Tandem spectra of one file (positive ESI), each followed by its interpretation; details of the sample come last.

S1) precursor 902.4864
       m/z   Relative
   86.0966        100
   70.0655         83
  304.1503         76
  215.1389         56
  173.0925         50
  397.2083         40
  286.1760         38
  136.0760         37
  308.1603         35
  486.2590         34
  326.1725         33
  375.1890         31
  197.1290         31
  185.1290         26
Main product ions: 304.1503 C12H22N3O6+, 215.1389 C10H19N2O3+, 86.0966 C5H12N+, 70.0655 C4H8N+. Ion formula probably C39H68N9O15+. Confidence 0.66. tR 164 s.

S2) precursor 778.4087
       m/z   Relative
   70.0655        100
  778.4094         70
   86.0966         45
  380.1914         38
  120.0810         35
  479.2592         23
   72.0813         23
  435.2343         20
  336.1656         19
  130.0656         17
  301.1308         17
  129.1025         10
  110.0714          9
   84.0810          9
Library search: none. Formula: undetermined. By mass alone: 120.0810 C8H10N+, 86.0966 C5H12N+, 70.0655 C4H8N+. Often a marker: 120.0810 (phenylalanine immonium), 86.0966 (leucine or isoleucine immonium), 70.0655 (proline immonium); isomers are possible. tR 165 s.

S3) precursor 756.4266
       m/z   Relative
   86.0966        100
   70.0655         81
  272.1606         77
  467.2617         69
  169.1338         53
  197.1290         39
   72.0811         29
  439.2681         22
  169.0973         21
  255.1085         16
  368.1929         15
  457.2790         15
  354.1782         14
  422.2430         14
Ion C33H58N9O11+, likely [M+H]+ of C33H57N9O11; structure open. A better scan would help confirm this. Confidence 0.73. tR 165 s.

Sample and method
Source: Mus musculus
Acquired on: Q Exactive
Extract: methanol-water (1:1)
Material: ileum
Method: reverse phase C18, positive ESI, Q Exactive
Project: ABX 3D Mouse Plates 1-16
Keywords: 3DMouse
